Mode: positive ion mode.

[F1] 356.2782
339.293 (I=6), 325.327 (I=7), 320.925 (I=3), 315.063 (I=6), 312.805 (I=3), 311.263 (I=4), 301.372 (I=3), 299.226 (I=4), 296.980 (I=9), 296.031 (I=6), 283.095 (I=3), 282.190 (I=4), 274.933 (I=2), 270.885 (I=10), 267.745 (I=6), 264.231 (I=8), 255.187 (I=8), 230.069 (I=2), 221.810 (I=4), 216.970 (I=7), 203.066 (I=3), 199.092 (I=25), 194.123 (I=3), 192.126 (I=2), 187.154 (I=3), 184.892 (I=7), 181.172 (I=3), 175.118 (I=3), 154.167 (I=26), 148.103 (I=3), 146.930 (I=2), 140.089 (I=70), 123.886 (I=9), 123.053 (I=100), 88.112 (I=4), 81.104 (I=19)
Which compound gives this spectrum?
Ion formula probably C20H38NO4+. RT = 665 s

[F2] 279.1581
260.953 (I=2), 220.970 (I=6), 188.967 (I=2), 179.228 (I=2), 149.023 (I=100) (C8H5O3+)
What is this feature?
Ion C16H23O4+, likely [M+H]+ of C16H22O4; structure open. Likely class: Benzene and substituted derivatives. Estimated probability 0.74. RT = 666 s.
Chance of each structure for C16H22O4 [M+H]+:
Dibutyl phthalate, CCCCOC(=O)c1ccccc1C(=O)OCCCC, p=0.26
Octyl hydrogen phthalate, CCCCCCCCOC(=O)c1ccccc1C(=O)O, p=0.07
Diisobutyl phthalate, CC(C)COC(=O)c1ccccc1C(=O)OCC(C)C, p=0.07
something else, p=0.60

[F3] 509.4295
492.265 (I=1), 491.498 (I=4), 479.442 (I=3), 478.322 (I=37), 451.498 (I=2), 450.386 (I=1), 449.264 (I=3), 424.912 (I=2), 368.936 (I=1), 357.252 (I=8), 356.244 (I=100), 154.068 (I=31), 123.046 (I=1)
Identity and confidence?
Ion formula probably C30H57N2O4+. This scan alone may not settle the call. RT = 668 s

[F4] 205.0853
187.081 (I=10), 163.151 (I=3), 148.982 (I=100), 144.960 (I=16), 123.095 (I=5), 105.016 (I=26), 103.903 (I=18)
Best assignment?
Ion formula probably C12H13O3+. This scan alone may not settle the call. Much of the strong signal is not assigned to this ion. RT = 670 s

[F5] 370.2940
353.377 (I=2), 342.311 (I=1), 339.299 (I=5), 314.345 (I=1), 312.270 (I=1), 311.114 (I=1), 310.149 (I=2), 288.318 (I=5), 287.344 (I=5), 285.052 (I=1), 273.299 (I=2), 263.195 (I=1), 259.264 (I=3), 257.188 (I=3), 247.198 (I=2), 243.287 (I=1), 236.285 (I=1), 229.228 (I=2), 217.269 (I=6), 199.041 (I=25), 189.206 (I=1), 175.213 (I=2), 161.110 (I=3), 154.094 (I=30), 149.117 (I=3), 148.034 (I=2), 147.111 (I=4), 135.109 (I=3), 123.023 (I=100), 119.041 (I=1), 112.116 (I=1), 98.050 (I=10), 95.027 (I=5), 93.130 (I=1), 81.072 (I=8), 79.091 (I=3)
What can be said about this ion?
Ion formula probably C21H40NO4+. RT = 673 s

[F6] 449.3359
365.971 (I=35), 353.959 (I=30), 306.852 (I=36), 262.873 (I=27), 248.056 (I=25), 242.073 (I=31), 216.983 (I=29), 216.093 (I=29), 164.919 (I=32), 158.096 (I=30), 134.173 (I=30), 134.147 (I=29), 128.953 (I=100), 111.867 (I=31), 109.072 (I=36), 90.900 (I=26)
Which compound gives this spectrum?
Ion formula probably C26H45N2O4+. This scan alone may not settle the call. Much of the strong signal is not assigned to this ion. RT = 673 s

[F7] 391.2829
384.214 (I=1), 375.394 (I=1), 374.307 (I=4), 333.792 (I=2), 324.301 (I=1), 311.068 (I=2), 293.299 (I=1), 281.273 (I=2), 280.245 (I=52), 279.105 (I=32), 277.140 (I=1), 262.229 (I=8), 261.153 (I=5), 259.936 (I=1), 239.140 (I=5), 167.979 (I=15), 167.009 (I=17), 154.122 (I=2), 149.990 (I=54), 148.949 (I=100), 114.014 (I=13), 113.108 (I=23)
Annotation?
Ion formula probably C24H39O4+. This scan alone may not settle the call. Much of the strong signal is not assigned to this ion. RT = 676 s

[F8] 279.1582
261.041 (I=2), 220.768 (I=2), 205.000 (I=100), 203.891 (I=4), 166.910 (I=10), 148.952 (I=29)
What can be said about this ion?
Ion formula C16H23O4+; adduct and structure open. This scan alone may not settle the call. Much of the strong signal is not assigned to this ion. RT = 679 s

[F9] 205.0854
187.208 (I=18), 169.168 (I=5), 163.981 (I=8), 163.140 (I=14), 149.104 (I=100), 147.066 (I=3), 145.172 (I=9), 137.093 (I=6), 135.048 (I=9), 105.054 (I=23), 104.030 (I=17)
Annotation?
Ion formula probably C12H13O3+. This scan alone may not settle the call. Much of the strong signal is not assigned to this ion. RT = 681 s

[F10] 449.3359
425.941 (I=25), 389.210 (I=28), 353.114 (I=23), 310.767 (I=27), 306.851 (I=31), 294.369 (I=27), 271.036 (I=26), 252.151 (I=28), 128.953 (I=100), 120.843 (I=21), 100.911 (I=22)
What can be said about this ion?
Ion formula probably C26H45N2O4+. This scan alone may not settle the call. Much of the strong signal is not assigned to this ion. RT = 685 s

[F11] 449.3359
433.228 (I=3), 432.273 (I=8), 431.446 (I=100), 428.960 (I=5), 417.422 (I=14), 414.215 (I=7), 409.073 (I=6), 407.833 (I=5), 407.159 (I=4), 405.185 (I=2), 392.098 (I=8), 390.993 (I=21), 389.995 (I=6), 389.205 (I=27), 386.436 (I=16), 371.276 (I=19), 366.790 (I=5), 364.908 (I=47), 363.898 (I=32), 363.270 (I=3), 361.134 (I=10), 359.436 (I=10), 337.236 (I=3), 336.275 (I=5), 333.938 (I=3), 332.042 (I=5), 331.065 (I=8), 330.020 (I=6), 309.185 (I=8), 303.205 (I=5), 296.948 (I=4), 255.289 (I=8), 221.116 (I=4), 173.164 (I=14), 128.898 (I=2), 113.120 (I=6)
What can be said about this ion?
Ion formula probably C26H45N2O4+. This scan alone may not settle the call. Much of the strong signal is not assigned to this ion. RT = 686 s

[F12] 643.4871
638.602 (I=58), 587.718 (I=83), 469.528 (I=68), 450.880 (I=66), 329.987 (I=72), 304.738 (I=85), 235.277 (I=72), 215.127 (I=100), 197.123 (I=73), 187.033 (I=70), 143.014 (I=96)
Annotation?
Ion formula probably C35H67N2O8+. This ion alone may not settle the call. RT = 687 s

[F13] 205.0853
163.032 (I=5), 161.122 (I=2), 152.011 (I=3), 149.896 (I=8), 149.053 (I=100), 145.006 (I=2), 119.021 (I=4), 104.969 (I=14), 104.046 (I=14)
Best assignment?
Ion formula probably C12H13O3+. This scan alone may not settle the call. Much of the strong signal is not assigned to this ion. RT = 695 s

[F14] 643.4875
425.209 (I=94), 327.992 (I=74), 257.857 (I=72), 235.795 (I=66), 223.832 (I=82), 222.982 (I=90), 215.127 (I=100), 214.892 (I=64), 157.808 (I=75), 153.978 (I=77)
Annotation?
Ion formula probably C35H67N2O8+. This ion alone may not settle the call. RT = 697 s

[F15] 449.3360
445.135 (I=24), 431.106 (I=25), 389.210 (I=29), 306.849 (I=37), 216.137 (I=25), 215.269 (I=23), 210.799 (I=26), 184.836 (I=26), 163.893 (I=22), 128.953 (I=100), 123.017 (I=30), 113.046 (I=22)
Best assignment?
Ion formula probably C26H45N2O4+. This scan alone may not settle the call. Much of the strong signal is not assigned to this ion. RT = 698 s

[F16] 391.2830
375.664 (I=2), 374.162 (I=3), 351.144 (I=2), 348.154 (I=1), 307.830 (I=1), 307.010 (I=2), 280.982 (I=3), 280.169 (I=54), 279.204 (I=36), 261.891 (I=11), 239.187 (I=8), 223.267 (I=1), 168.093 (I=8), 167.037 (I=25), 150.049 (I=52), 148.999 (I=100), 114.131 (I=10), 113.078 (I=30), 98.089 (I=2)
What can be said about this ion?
Ion formula probably C24H39O4+. Much of the strong signal is not assigned to this ion. RT = 700 s

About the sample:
Mass spectrometer: LTQ Velos ETD
Run details: run type: blank; method: LC-MS/MS lipidomics positive mode
Study: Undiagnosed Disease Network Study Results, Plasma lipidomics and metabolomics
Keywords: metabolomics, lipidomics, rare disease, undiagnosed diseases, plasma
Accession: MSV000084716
